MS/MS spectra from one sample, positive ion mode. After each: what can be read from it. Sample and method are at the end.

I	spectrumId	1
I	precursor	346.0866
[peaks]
mass=346.086, height=1.000 C16H16N3O4S+ precursor
mass=214.052, height=0.270 C9H12NO3S+
mass=212.036, height=0.229 C9H10NO3S+
mass=135.054, height=0.184 C7H7N2O+
mass=313.106, height=0.135
mass=167.093, height=0.107
mass=152.070, height=0.066 C8H10NO2+
mass=181.069, height=0.044 C10H13OS+
mass=196.040, height=0.039
mass=180.011, height=0.030 C8H6NO2S+
mass=312.097, height=0.025 C16H14N3O4+ loss of H2S
mass=314.112, height=0.025 C16H16N3O4+ loss of S
mass=215.055, height=0.023
mass=184.095, height=0.021
mass=213.041, height=0.020
mass=150.053, height=0.020 C8H8NO2+
mass=168.075, height=0.018 C7H10N3O2+
mass=198.080, height=0.017
mass=198.060, height=0.015
mass=180.065, height=0.014 C9H10NO3+
mass=267.106, height=0.014
mass=166.032, height=0.014 C8H8NOS+
//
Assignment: Ion C16H16N3O4S+, likely [M+H]+ of C16H15N3O4S; structure open. Class: Benzimidazoles. A better scan would help confirm this. Confidence 0.91. RT = 2.2 min.
Structure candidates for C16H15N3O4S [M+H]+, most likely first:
0.17 COc1c(C(=O)O)cnc(CSc2nc3ccc(O)cc3[nH]2)c1C (in silico)
0.83 something else

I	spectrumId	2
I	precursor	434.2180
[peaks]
mass=434.218, height=1.000 C23H32NO7+ precursor
mass=258.185, height=0.213 C17H24NO+
mass=259.188, height=0.036
mass=201.126, height=0.019 C14H17O+
mass=199.110, height=0.014 C14H15O+
//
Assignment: [M+H]+ of C23H31NO7; a weak lead is dextrorphan O-glucuronide, CN1CCC23CCCCC2C1Cc1ccc(OC2OC(C(=O)O)C(O)C(O)C2O)cc13 or something close to it. Class: Morphinans. Confidence 0.68. RT = 2.2 min.
Structure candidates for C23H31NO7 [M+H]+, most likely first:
0.68 dextrorphan O-glucuronide, CN1CCC23CCCCC2C1Cc1ccc(OC2OC(C(=O)O)C(O)C(O)C2O)cc13
0.03 C[N+]1(C2OC(C(=O)[O-])C(O)C(O)C2O)CCC23CCCCC2C1Cc1ccc(O)cc13 (in silico)
0.29 something else

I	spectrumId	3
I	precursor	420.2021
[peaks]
mass=420.202, height=1.000 C22H30NO7+ precursor
mass=244.169, height=0.157 C16H22NO+
mass=201.124, height=0.043 C14H17O+
mass=199.110, height=0.033 C14H15O+
mass=245.173, height=0.023
mass=200.112, height=0.011
mass=227.143, height=0.009 C16H19O+
mass=157.063, height=0.009 C11H9O+
mass=202.135, height=0.008
mass=215.144, height=0.005
//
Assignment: [M+H]+ of C22H29NO7; a weak lead is O=C(O)C1OC(Oc2ccc3c(c2)C24CCCCC2C(C3)NCC4)C(O)C(O)C1O or something close to it. Class: Morphinans. Confidence 0.68. RT = 2.1 min.
Structure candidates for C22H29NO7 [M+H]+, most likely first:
0.68 O=C(O)C1OC(Oc2ccc3c(c2)C24CCCCC2C(C3)NCC4)C(O)C(O)C1O
0.04 O=C(O)C1OC(Oc2ccc3c(c2)C24CCNC(CC2)CC4CC3)C(O)C(O)C1O
0.28 something else

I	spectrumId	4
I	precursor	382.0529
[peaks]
mass=382.053, height=1.000 C15H16N3O5S2+ precursor
mass=302.096, height=0.715 C15H16N3O2S+ loss of SO3
mass=168.046, height=0.338 C8H10NOS+
mass=136.073, height=0.133
mass=303.098, height=0.095
mass=135.054, height=0.078 C7H7N2O+
mass=269.115, height=0.076
mass=304.098, height=0.068
mass=215.014, height=0.057
mass=137.078, height=0.040
mass=270.119, height=0.038
mass=170.047, height=0.027
mass=284.087, height=0.026
mass=189.061, height=0.025
mass=268.101, height=0.025
mass=96.939, height=0.022
//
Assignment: Ion C15H16N3O5S2+, likely [M+H]+ of C15H15N3O5S2; structure open. A better scan would help confirm this. Confidence 0.76. RT = 2.2 min.
Structure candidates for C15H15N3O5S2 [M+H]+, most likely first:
0.11 COc1ccnc(CSc2nc3c(OS(=O)(=O)O)cccc3[nH]2)c1C (in silico)
0.03 COc1ccnc(CSc2nc3ccc(OS(=O)(=O)O)cc3[nH]2)c1C (in silico)
0.86 something else

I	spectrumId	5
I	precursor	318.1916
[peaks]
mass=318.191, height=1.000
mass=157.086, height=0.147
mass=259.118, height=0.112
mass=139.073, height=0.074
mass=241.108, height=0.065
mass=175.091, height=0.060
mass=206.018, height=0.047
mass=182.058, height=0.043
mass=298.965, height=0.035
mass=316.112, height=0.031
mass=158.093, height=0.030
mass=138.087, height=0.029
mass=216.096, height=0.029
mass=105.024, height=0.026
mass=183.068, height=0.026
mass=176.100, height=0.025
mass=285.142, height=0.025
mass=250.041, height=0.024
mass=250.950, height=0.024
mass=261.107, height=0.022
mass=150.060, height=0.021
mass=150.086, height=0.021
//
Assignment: Ion formula probably C15H28NO6+. A better scan would help confirm this. RT = 2.3 min

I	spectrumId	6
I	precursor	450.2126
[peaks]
mass=450.212, height=1.000 C23H32NO8+ precursor
mass=274.179, height=0.164 C17H24NO2+
mass=275.183, height=0.028
mass=217.121, height=0.013 C14H17O2+
mass=199.109, height=0.011 C14H15O+
mass=215.106, height=0.008 C14H15O2+
mass=257.175, height=0.006
mass=433.211, height=0.006
mass=201.129, height=0.005
//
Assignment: Ion C23H32NO8+, likely [M+H]+ of C23H31NO8; structure open. Confidence 0.83. RT = 2.2 min.
Structure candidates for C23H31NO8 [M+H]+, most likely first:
0.11 C[N+]1([O-])CCC23CCCCC2C1Cc1ccc(OC2OC(C(=O)O)C(O)C(O)C2O)cc13 (in silico)
0.11 CN1CCC23CCCCC2C1C(O)c1ccc(OC2OC(C(=O)O)C(O)C(O)C2O)cc13
0.78 something else

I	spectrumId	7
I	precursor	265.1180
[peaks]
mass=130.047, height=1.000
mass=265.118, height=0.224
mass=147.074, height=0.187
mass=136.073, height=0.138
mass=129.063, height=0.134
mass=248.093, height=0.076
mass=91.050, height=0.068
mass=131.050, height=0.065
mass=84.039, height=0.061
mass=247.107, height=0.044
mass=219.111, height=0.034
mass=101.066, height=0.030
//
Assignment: Phenylacetylglutamine, NC(=O)CCC(NC(=O)Cc1ccccc1)C(=O)O; C13H16N2O4, [M+H]+. No standard was run. Some main peaks are unassigned, so the spectrum may be mixed. RT = 2.2 min

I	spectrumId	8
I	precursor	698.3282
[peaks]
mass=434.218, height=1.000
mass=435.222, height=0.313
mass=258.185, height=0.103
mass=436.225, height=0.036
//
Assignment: Ranked ion formulas (unconfirmed): C34H53NO12P+ (100% of fragment height). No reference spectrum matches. RT = 2.2 min

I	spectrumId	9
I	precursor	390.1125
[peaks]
mass=113.997, height=1.000
mass=208.042, height=0.561 C10H10NO2S+
mass=184.041, height=0.180 C8H10NO2S+
mass=166.046, height=0.169 C3H8N3O5+
mass=190.049, height=0.141 C10H8NO3+
mass=166.032, height=0.123 C8H8NOS+
mass=209.045, height=0.076
mass=207.035, height=0.054
mass=115.994, height=0.046
mass=114.999, height=0.045
mass=134.032, height=0.038
mass=228.029, height=0.035
mass=329.101, height=0.032
mass=165.065, height=0.031
mass=94.061, height=0.031
//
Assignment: Ion formula C18H20N3O5S+; adduct and structure open. Class: Lactams. Confidence 1.00. RT = 2.2 min

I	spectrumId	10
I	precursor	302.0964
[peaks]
mass=302.096, height=1.000 C15H16N3O2S+ precursor
mass=168.046, height=0.483 C8H10NOS+
mass=269.116, height=0.137
mass=136.070, height=0.126
mass=187.042, height=0.084
mass=199.111, height=0.078 C14H15O+
mass=129.053, height=0.070
mass=159.043, height=0.070 C10H7O2+
mass=250.113, height=0.067
mass=146.978, height=0.064
mass=239.038, height=0.064
mass=141.080, height=0.061
mass=244.066, height=0.061
mass=277.113, height=0.061
mass=283.002, height=0.059
mass=135.052, height=0.056
mass=268.987, height=0.056
mass=178.078, height=0.050
mass=137.074, height=0.047
mass=254.852, height=0.047
mass=279.100, height=0.047
mass=130.053, height=0.045
//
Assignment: Tentatively Cc1c[nH]c(CSc2nc3ccc(O)cc3[nH]2)c(C)c1=O (C15H15N3O2S, [M+H]+). Class: Benzimidazoles. A better scan would help confirm this. Confidence 0.52. RT = 2.1 min.
Structure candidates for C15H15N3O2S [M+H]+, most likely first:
0.52 Cc1c[nH]c(CSc2nc3ccc(O)cc3[nH]2)c(C)c1=O
0.03 COc1ccnc(CSc2nc3c(O)cccc3[nH]2)c1C (in silico)
0.45 something else

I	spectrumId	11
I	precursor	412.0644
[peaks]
mass=151.096, height=1.000
mass=198.056, height=0.591
mass=332.106, height=0.412 C16H18N3O3S+ loss of SO3
mass=412.062, height=0.242 C16H18N3O6S2+ precursor
mass=136.076, height=0.222 C8H10NO+
mass=180.045, height=0.151
mass=152.095, height=0.111
mass=137.080, height=0.073
mass=273.038, height=0.063
mass=183.089, height=0.062
mass=410.037, height=0.057
mass=164.031, height=0.049 C4H10N3S2+
mass=341.983, height=0.049 C11H8N3O6S2+ loss of C5H10
mass=200.045, height=0.046 C10H6N3O2+
mass=274.134, height=0.046
mass=291.040, height=0.045 C13H11N2O4S+
mass=327.026, height=0.045
mass=301.171, height=0.043
mass=279.100, height=0.040
mass=217.037, height=0.037
mass=332.154, height=0.037
mass=389.060, height=0.037
//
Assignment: Ion C16H18N3O6S2+, likely [M+H]+ of C16H17N3O6S2; structure open. Confidence 0.71. RT = 2.2 min.
Structure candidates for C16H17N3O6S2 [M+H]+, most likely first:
0.17 COc1c(C)cnc(CS(=O)c2nc3ccc(OS(=O)(=O)O)cc3[nH]2)c1C (in silico)
0.83 something else

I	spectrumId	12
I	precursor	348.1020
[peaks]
mass=346.085, height=1.000
mass=214.052, height=0.918 C9H12NO3S+
mass=167.091, height=0.382
mass=184.095, height=0.318 C9H14NO3+
mass=212.037, height=0.302 C9H10NO3S+
mass=135.055, height=0.262 C7H7N2O+
mass=136.071, height=0.240 C3H10N3O3+
mass=215.058, height=0.220
mass=152.069, height=0.147 C8H10NO2+
mass=196.030, height=0.133
mass=213.039, height=0.124
mass=313.078, height=0.122
mass=168.099, height=0.120
mass=314.126, height=0.084
mass=182.076, height=0.082
mass=216.061, height=0.078
mass=166.079, height=0.073
mass=197.046, height=0.069
mass=212.067, height=0.060
mass=145.060, height=0.058 C5H9N2O3+
mass=153.068, height=0.058
mass=163.070, height=0.058 C5H11N2O4+
//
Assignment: Ion C16H18N3O4S+, likely [M+H]+ of C16H17N3O4S; structure open. Class: Benzimidazoles. Confidence 0.95. RT = 2.2 min.
Structure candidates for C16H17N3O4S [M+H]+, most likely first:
0.12 COc1c(CO)cnc(CS(=O)c2nc3ccc(O)cc3[nH]2)c1C (in silico)
0.88 something else

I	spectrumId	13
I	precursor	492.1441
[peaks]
mass=492.143, height=1.000 C22H26N3O8S+ precursor
mass=316.110, height=0.403 C16H18N3O2S+
mass=182.063, height=0.085 C9H12NOS+
mass=317.114, height=0.083
mass=318.103, height=0.027 C19H16N3S+
mass=490.134, height=0.022
mass=283.130, height=0.018
mass=337.108, height=0.018
mass=150.087, height=0.013
mass=282.128, height=0.012
//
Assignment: Ion formula probably C22H26N3O8S+. Confidence 0.70. RT = 2.3 min.
Structure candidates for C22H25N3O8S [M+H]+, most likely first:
0.17 COc1c(C)cnc(CSc2nc3ccc(OC4OC(C(=O)O)C(O)C(O)C4O)cc3[nH]2)c1C (in silico)
0.83 something else

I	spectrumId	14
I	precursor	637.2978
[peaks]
mass=637.293, height=1.000 C31H45N2O12+ precursor
mass=258.186, height=0.456 C17H24NO+
mass=434.222, height=0.053 C16H36NO12+
mass=259.183, height=0.052
mass=412.094, height=0.035
mass=199.108, height=0.034 C9H15N2O3+
mass=186.071, height=0.030
mass=435.231, height=0.025
mass=556.778, height=0.025
mass=299.095, height=0.023 C10H19O10+
mass=381.007, height=0.022 C15H9O12+
mass=185.046, height=0.021
mass=391.130, height=0.020 C15H23N2O10+
mass=426.123, height=0.020
mass=450.197, height=0.020 C19H32NO11+
mass=190.051, height=0.019 C10H8NO3+
mass=441.277, height=0.019
mass=385.053, height=0.019 C14H13N2O11+
mass=473.573, height=0.019
mass=257.874, height=0.018
mass=542.971, height=0.018
mass=195.088, height=0.017
//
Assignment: Ion C31H45N2O12+, likely [M+H]+ of C31H44N2O12; structure open. Class: Morphinans. A better scan would help confirm this. Confidence 0.91. RT = 2.2 min

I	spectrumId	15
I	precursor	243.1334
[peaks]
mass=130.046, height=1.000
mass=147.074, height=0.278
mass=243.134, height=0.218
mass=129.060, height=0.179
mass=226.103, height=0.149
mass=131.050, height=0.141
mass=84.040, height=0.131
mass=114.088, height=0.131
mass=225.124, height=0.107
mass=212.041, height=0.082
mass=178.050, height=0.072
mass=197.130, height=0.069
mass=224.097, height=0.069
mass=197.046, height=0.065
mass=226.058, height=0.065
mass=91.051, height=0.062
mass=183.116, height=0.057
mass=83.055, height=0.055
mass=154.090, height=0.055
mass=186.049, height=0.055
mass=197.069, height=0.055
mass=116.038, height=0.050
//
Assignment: Ion formula probably C11H19N2O4+. A better scan would help confirm this. Some main peaks are unassigned, so the spectrum may be mixed. RT = 2.3 min

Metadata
Species: Homo sapiens
Instrument: maXis
Sample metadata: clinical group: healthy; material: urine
Dataset: DrugMetabolism
Accession: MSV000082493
